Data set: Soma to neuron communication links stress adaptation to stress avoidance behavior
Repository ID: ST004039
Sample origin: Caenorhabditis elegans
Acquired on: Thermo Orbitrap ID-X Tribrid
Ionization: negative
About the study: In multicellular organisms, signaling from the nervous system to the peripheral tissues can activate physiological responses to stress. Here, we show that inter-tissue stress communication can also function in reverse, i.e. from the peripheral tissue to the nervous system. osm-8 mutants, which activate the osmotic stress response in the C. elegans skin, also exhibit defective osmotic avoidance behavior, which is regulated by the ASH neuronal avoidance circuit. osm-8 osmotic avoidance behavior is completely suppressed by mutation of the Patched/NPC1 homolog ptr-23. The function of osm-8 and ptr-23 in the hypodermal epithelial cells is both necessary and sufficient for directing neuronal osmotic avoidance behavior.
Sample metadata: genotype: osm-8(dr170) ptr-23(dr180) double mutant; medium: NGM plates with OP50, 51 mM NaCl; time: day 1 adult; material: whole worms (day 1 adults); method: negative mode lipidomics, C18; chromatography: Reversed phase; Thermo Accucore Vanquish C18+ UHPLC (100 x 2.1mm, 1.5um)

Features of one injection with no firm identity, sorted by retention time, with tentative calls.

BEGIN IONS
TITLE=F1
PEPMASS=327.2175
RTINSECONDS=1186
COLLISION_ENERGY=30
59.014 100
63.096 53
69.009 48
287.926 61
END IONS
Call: Best ion formula, uncertain: C18H31O5-. This ion alone may not settle the call. The spectrum may be mixed.

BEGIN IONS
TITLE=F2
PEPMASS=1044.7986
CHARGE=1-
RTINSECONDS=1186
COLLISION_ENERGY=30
123.925 13
199.762 12
220.834 12
257.229 16
283.264 35 C18H35O2-
297.281 38
301.217 100 C20H29O2-
542.914 11
1044.804 39 precursor
END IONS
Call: Likely formula C62H112NO9P ([M-H]-, ion C62H111NO9P-).
Possible structures for C62H112NO9P [M-H]- (probability): 0.13 CCC=CCC=CCC=CCC=CCC=CCCCC(=O)OCC(COP(=O)(O)OCCNC(=O)CCCCCCCCCCCCCCCCC)OC(=O)CCCCCCCCCCCCCCCCCC | 0.12 CCC=CCC=CCC=CCC=CCC=CCCCC(=O)OC(COC(=O)CCCCCCCCCCCCCCCCCC)COP(=O)(O)OCCNC(=O)CCCCCCCCCCCCCCCCC | 0.75 none of these

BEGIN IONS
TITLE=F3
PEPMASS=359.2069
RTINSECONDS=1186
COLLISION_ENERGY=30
59.014 100 C2H3O2-
83.243 23
87.008 25 C3H3O3-
131.453 17
END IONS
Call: Best ion formula, uncertain: C18H31O7-. The spectrum may be mixed.

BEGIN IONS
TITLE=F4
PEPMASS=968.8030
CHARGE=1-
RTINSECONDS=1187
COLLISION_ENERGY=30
253.216 5 C16H29O2-
267.232 5 C17H31O2-
281.249 100 C18H33O2-
282.252 6
405.276 6 C21H42O5P-
704.558 7 C39H79NO7P-
968.804 51 precursor
END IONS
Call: Tentatively CCCCCCC=CCCCCCCCCCC(=O)OC(COCCCCCCCCCCCCCCCCCC)COP(=O)(O)OCCNC(=O)CCCCCCCCCCCCCCC or a related isomer (C57H112NO8P, [M-H]-).
Possible structures for C57H112NO8P [M-H]- (probability): 0.40 CCCCCCC=CCCCCCCCCCC(=O)OC(COCCCCCCCCCCCCCCCCCC)COP(=O)(O)OCCNC(=O)CCCCCCCCCCCCCCC | 0.04 CCCCCCCCCCCC=CCCCCC(=O)OC(COCCCCCCCCCCCCCCCC)COP(=O)(O)OCCNC(=O)CCCCCCCCCCCCCCCCC | 0.56 none of these

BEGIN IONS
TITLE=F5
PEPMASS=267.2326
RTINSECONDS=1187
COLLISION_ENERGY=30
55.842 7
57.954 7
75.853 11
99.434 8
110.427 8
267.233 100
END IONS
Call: Best ion formula, uncertain: C17H31O2-. Possibly formed in the source.

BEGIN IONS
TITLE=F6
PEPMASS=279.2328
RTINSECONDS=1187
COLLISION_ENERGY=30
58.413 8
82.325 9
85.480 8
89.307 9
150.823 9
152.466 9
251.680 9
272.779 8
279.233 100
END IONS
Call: Best ion formula, uncertain: C18H31O2-. Possibly formed in the source.

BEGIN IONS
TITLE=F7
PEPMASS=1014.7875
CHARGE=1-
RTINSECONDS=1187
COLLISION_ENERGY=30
257.227 20 C19H29-
301.217 100 C20H29O2-
302.222 6
712.565 10 C41H79NO6P-
730.574 18 C41H81NO7P-
1014.789 36 precursor
END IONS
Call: Likely formula C61H110NO8P ([M-H]-, ion C61H109NO8P-). Likely class: Glycerophospholipids.
Possible structures for C61H110NO8P [M-H]- (probability): 0.30 CCC=CCC=CCC=CCC=CCC=CCCCC(=O)OC(COC=CCCCCCCCCCCCCCCCC)COP(=O)(O)OCCNC(=O)CCCCCCCCCCCCCCCCC | 0.70 none of these

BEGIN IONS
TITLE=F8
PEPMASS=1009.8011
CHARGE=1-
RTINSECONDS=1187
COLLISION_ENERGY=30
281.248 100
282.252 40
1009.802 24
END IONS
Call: Best ion formula, uncertain: C59H111NO9P-. What was isolated is the M+1 isotope of that ion.

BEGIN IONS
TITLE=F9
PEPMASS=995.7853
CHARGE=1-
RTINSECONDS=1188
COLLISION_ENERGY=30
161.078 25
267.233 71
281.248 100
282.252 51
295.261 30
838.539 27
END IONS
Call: Tentatively CCCCCC=CCC=CCCCCCCCCCC(=O)OC(COC(=O)CCCCCCCCCCCCCCCC)COP(=O)(O)OCCNC(=O)CCCCCCCCCCCCCCC or a related isomer (C58H110NO9P, [M-H]-). What was isolated is the M+1 isotope of that ion.

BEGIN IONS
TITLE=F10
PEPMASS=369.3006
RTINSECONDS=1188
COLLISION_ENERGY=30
52.084 46
52.848 47
56.620 43
59.014 100 C2H3O2-
99.009 51 C4H3O3-
END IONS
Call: Ion formula C22H41O4-; adduct and structure open. The spectrum may be mixed.

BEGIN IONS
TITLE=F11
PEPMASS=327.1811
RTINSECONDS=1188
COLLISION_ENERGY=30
59.014 100 C2H3O2-
119.100 30
200.082 29
END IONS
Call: Best ion formula, uncertain: C17H27O6-. The spectrum may be mixed.

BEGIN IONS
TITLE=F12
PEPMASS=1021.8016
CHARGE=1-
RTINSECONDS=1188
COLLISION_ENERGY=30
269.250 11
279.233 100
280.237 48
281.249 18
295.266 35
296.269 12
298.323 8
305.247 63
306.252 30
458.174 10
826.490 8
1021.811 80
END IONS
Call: Best ion formula, uncertain: C60H111NO9P-. What was isolated is the M+1 isotope of that ion.

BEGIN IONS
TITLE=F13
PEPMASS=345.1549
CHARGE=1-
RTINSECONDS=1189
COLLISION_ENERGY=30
59.014 100 C2H3O2-
96.318 18
124.243 19
234.358 18
280.287 18
345.157 26 precursor
END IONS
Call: Ion formula C16H25O8-; adduct and structure open. A better scan would help confirm this.

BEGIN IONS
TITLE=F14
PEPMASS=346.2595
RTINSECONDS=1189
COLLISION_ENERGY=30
52.130 9
59.014 100 C2H3O2-
77.638 8
85.715 9
95.701 10
307.041 11
END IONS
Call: Ion formula C18H36NO5-; adduct and structure open. A better scan would help confirm this.

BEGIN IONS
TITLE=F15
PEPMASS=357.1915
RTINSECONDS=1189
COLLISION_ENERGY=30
52.605 35
59.014 100 C2H3O2-
116.624 31
180.974 30
357.193 40 precursor
END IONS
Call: Ion formula C18H29O7-; adduct and structure open. A better scan would help confirm this. The spectrum may be mixed.

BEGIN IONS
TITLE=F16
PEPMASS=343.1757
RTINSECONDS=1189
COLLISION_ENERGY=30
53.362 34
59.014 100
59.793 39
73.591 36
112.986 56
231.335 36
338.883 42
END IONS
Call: Best ion formula, uncertain: C17H27O7-. Some main peaks are unassigned, so the spectrum may be mixed. The spectrum may be mixed.

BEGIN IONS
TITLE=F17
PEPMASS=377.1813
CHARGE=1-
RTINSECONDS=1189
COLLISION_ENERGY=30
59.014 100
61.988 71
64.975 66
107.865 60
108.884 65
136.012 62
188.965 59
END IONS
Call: Best ion formula, uncertain: C17H29O9-. A better scan would help confirm this. Some main peaks are unassigned, so the spectrum may be mixed. The spectrum may be mixed.

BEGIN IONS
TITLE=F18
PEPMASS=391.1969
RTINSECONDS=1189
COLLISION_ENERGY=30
54.365 6
59.014 100 C2H3O2-
177.279 7
325.673 7
END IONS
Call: Ion formula C18H31O9-; adduct and structure open. A better scan would help confirm this. The spectrum may be mixed.

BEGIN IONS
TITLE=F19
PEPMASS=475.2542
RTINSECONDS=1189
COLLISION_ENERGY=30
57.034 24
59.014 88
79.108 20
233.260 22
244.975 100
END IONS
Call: Best ion formula, uncertain: C23H39O10-. This ion alone may not settle the call. Some main peaks are unassigned, so the spectrum may be mixed. The spectrum may be mixed.

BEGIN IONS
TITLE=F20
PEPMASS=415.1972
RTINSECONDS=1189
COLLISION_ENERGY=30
59.014 100 C2H3O2-
73.029 27 C3H5O2-
87.008 30 C3H3O3-
97.066 29 C6H9O-
125.064 25
184.954 30
244.978 26
END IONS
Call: Ion formula C20H31O9-; adduct and structure open. A better scan would help confirm this. The spectrum may be mixed.

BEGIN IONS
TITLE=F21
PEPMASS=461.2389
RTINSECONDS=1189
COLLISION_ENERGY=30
57.035 24 C3H5O-
59.014 100 C2H3O2-
65.030 26
70.884 22
87.010 22
260.976 23
434.284 25
END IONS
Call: Best ion formula, uncertain: C22H37O10-. A better scan would help confirm this. The spectrum may be mixed.

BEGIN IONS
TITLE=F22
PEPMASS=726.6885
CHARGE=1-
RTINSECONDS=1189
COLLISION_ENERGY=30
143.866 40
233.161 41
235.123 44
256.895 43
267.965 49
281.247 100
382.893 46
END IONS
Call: Best ion formula, uncertain: C45H90NO5-. What was isolated is the M+2 isotope of that ion.
